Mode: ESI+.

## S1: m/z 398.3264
large (>30%) | 74.097 [C4H12N+]
medium (5-30%) | 57.071 [C4H9+]; 63.012; 187.945; 196.925; 218.866; 218.889
What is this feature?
Tentative composition C23H44NO4+. Estimated probability 0.89. Elutes at 11.7 min.

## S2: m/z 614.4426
large (>30%) | 280.225 [C15H31NNaO2+]; 356.222; 374.236 [C19H36NO4S+]; 516.473; 596.433 [C32H63NNaO5S+ (H2O lost)]
medium (5-30%) | 86.865; 104.962 [H2NaO3S+]; 108.028; 108.128; 217.225; 217.250; 303.334; 339.196; 404.498; 513.987; 614.441 [precursor]
What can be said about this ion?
[M+Na]+ of C32H65NO6S; a weak lead is CC(C)CCCCCCCCCCCC(O)C(CS(=O)(=O)O)NC(=O)C(O)CCCCCCCCCCC(C)C or something close to it. Another ion of the same compound would help confirm this. Estimated probability 0.50. Elutes at 13.4 min.

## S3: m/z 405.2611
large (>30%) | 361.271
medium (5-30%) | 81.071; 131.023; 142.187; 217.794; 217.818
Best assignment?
Tentative composition C22H38NaO5+. Elutes at 11.6 min.

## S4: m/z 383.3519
large (>30%) | 55.055 [C4H7+]; 57.071 [C4H9+]; 69.071 [C5H9+]; 81.070 [C6H9+]; 83.086 [C6H11+]; 95.086 [C7H11+]; 97.102 [C7H13+]; 111.117 [C8H15+]
medium (5-30%) | 67.055 [C5H7+]; 71.086 [C5H11+]; 79.055 [C6H7+]; 85.102 [C6H13+]; 93.070 [C7H9+]; 97.066 [C6H9O+]; 107.086 [C8H11+]; 109.101 [C8H13+]; 111.081 [C7H11O+]; 119.086 [C9H11+]; 121.101 [C9H13+]; 123.117 [C9H15+]; 125.097 [C8H13O+]; 125.133 [C9H17+]; 133.101 [C10H13+]; 135.117 [C10H15+]; 137.133 [C10H17+]; 147.117 [C11H15+]; 149.133 [C11H17+]; 347.331 [C24H43O+ (2 H2O lost)]
Identity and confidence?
A weak lead: FA 24:1;O, C24H46O3, [M+H]+. Estimated probability 0.58. Elutes at 11.7 min.

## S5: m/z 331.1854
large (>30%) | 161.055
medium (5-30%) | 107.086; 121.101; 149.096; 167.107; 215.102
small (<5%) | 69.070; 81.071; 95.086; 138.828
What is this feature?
By mass alone: 149.096 C10H13O+, 121.101 C9H13+, 107.086 C8H11+. Elutes at 12.0 min.

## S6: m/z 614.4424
large (>30%) | 280.225 [C15H31NNaO2+]; 356.222; 374.235 [C17H37NNaO4S+]; 596.433 [C32H63NNaO5S+ (H2O lost)]
medium (5-30%) | 81.070 [C6H9+]; 91.021 [C3H7OS+]; 104.962 [H2NaO3S+]; 110.868; 190.119; 280.835; 320.112; 339.196; 516.479; 614.439 [precursor]
Best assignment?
[M+Na]+ of C32H65NO6S; a weak lead is CC(C)CCCCCCCCCCCC(O)C(CS(=O)(=O)O)NC(=O)C(O)CCCCCCCCCCC(C)C or something close to it. Another ion of the same compound would help confirm this. Estimated probability 0.50. Elutes at 14.2 min.

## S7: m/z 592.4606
large (>30%) | 124.007 [C2H6NO3S+]; 334.241 [C17H36NO3S+]
medium (5-30%) | 55.055 [C4H7+]; 57.071 [C4H9+]; 67.055 [C5H7+]; 69.071 [C5H9+]; 70.066 [C4H8N+]; 71.086 [C5H11+]; 81.070 [C6H9+]; 83.086 [C6H11+]; 95.086 [C7H11+]; 97.102 [C7H13+]; 109.102 [C8H13+]; 123.117 [C9H15+]; 252.269 [C17H34N+]; 258.243 [C15H32NO2+]; 352.251; 574.449
small (<5%) | 85.102; 105.996 [C2H4NO2S+]; 303.320
Identity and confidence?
[M+H]+ of C32H65NO6S; a weak lead is CC(C)CCCCCCCCCCCC(O)C(CS(=O)(=O)O)NC(=O)C(O)CCCCCCCCCCC(C)C or something close to it. Estimated probability 0.51. Elutes at 14.3 min.
Structure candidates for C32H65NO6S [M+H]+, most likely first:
- 35% CC(C)CCCCCCCCCCCC(O)C(CS(=O)(=O)O)NC(=O)C(O)CCCCCCCCCCC(C)C
- 12% CCCCCCCCCCCCCCC(O)C(CS(=O)(=O)O)NC(=O)C(O)CCCCCCCCCCCCC
- 53% other

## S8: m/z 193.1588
large (>30%) | 95.086 [C7H11+ (C6H10O lost)]; 107.086 [C8H11+ (C5H10O lost)]; 109.101 [C8H13+ (C5H8O lost)]; 119.086 [C9H11+ (C4H10O lost)]; 133.101 [C10H13+ (C3H8O lost)]; 135.117 [C10H15+ (C3H6O lost)]; 137.096 [C9H13O+ (C4H8 lost)]; 193.159 [precursor]
medium (5-30%) | 55.055 [C4H7+]; 57.071 [C4H9+]; 59.050 [C3H7O+]; 67.055 [C5H7+]; 69.071 [C5H9+]; 81.034 [C5H5O+]; 81.070 [C6H9+]; 83.086 [C6H11+]; 85.065 [C5H9O+]; 91.055 [C7H7+]; 93.070 [C7H9+]; 95.050 [C6H7O+ (C7H14 lost)]; 105.070 [C8H9+ (C5H12O lost)]; 109.065 [C7H9O+ (C6H12 lost)]; 121.101 [C9H13+ (C4H8O lost)]; 123.081 [C8H11O+ (C5H10 lost)]; 123.117 [C9H15+ (C4H6O lost)]; 137.133 [C10H17+ (C3H4O lost)]; 147.117 [C11H15+ (C2H6O lost)]; 175.148 [C13H19+ (H2O lost)]
Identity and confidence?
Ion C13H21O+, likely [M+H]+ of C13H20O; structure open. Estimated probability 0.80. Elutes at 11.5 min.
Structure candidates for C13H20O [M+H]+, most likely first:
- 29% beta-ionone, CC(=O)C=CC1=C(C)CCCC1(C)C
- 4% 2-methyl-3-(2,6,6-trimethylcyclohex-2-en-1-yl)prop-2-enal, CC(C=O)=CC1C(C)=CCCC1(C)C
- 4% 3a,6-dimethyl-6a-propan-2-yl-3,4-dihydro-1H-pentalen-2-one, CC1=CCC2(C)CC(=O)CC12C(C)C
- 3% CC(C)=C1CCC2(C)CC(=O)CC12C
- 60% other

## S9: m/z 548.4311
large (>30%) | 74.097 [C4H12N+]
medium (5-30%) | 57.071 [C4H9+]
small (<5%) | 90.923; 195.786; 481.654; 507.321
What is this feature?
Ion C33H58NO5+, likely [M+H]+ of C33H57NO5; structure open. Estimated probability 0.74. Elutes at 11.8 min.
Structure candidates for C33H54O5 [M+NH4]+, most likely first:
- 14% vitamin e succinate, Cc1c(C)c2c(c(C)c1OC(=O)CCC(=O)O)CCC(C)(CCCC(C)CCCC(C)CCCC(C)C)O2
- 86% other

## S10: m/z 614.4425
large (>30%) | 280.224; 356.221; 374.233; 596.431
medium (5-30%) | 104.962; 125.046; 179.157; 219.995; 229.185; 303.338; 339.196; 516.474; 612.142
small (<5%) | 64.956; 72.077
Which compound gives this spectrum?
The ion is C32H65NNaO6S+. Another ion of the same compound would help confirm this. Elutes at 15.1 min.

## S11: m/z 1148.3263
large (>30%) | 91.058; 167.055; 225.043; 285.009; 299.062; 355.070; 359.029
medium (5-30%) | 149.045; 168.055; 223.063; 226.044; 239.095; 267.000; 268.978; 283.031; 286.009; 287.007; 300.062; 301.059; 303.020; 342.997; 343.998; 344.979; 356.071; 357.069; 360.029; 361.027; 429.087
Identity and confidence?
Likely siloxane background ion. Estimated probability 0.95. Elutes at 14.2 min.

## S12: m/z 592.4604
large (>30%) | 124.006 [C2H6NO3S+]; 334.241 [C17H36NO3S+]
medium (5-30%) | 55.055 [C4H7+]; 57.071 [C4H9+]; 67.055 [C5H7+]; 69.071 [C5H9+]; 81.070 [C6H9+]; 83.086 [C6H11+]; 95.086 [C7H11+]; 97.102 [C7H13+]; 109.101 [C8H13+]; 252.268 [C17H34N+]; 258.243 [C15H32NO2+]; 352.251; 574.450 [C32H64NO5S+ (H2O lost)]
small (<5%) | 70.066 [C4H8N+]; 71.086 [C5H11+]; 105.996 [C2H4NO2S+]; 123.117; 334.287
What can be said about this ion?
[M+H]+ of C32H65NO6S; a weak lead is CC(C)CCCCCCCCCCCC(O)C(CS(=O)(=O)O)NC(=O)C(O)CCCCCCCCCCC(C)C or something close to it. Estimated probability 0.51. Elutes at 15.2 min.
Structure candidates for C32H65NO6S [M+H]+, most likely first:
- 35% CC(C)CCCCCCCCCCCC(O)C(CS(=O)(=O)O)NC(=O)C(O)CCCCCCCCCCC(C)C
- 12% CCCCCCCCCCCCCCC(O)C(CS(=O)(=O)O)NC(=O)C(O)CCCCCCCCCCCCC
- 53% other

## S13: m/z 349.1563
large (>30%) | 221.073 [C13H14ClO+]; 349.155 [precursor]
medium (5-30%) | 55.055 [C4H7+]; 57.071 [C4H9+]; 67.054 [C5H7+]; 69.071 [C5H9+]; 81.070 [C6H9+]; 93.071 [C7H9+]; 95.050 [C6H7O+]; 95.086 [C7H11+]; 121.102 [C9H13+]; 147.118 [C11H15+]; 179.026 [C10H8ClO+]; 233.074 [C14H14ClO+]; 247.088 [C15H16ClO+]; 261.103; 303.149
What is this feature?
Ion C20H26ClO3+, likely [M+H]+ of C20H25ClO3; structure open. Estimated probability 0.72. Elutes at 11.9 min.
Structure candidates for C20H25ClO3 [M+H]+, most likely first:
- 11% CC(C)c1cc2c(cc1Cl)C1(C)CCCC(C)(C(=O)O)C1CC2=O
- 5% CC(C)c1cc(Cl)c2c(c1)C(=O)CC1C(C)(C(=O)O)CCCC21C
- 84% other

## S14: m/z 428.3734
large (>30%) | 74.097 [C4H12N+]
medium (5-30%) | 57.071 [C4H9+]; 91.058; 167.056; 219.976; 219.999; 359.028; 380.686
What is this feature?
Tentative composition C25H50NO4+. The call may need more than this one scan. Estimated probability 0.73. Elutes at 12.0 min.
Structure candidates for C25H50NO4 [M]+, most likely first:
- 15% CCCCCCCCC=CCCCCCCCC(=O)OCC[N+](C)(CCO)CCO
- 3% CCCCCCCCCCCCCCCC(CC(=O)OCC[N+](C)(C)C)OC(C)=O (in silico)
- 82% other

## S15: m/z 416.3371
large (>30%) | 74.097 [C4H12N+]
medium (5-30%) | 57.071 [C4H9+]; 59.050 [C3H7O+]; 219.995
Identity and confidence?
Tentative composition C23H46NO5+. Estimated probability 0.89. Elutes at 11.5 min.

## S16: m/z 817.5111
large (>30%) | 353.266 [C19H38NaO4+]; 539.266; 591.496
medium (5-30%) | 91.058 [C4H11S+]; 201.004 [C7H5O7+]; 218.751; 230.993; 249.004; 303.333; 313.273; 451.207; 538.255
small (<5%) | 57.070 [C4H9+]; 74.097; 239.096; 313.673; 316.193; 465.230; 537.317
What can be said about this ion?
Likely the lipid SQDG 32:0 (C41H78O12S, [M+Na]+). Another ion of the same compound would help confirm this. Estimated probability 0.76. Elutes at 14.3 min.

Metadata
Organism or sample type: Nostoc punctiforme PCC 73102
Mass spectrometer: Q Exactive HF
Sample: method: C18 reverse phase, positive ESI, Q Exactive HF; material: culture supernatant (SPE); extract: solid-phase extraction of supernatant
Dataset: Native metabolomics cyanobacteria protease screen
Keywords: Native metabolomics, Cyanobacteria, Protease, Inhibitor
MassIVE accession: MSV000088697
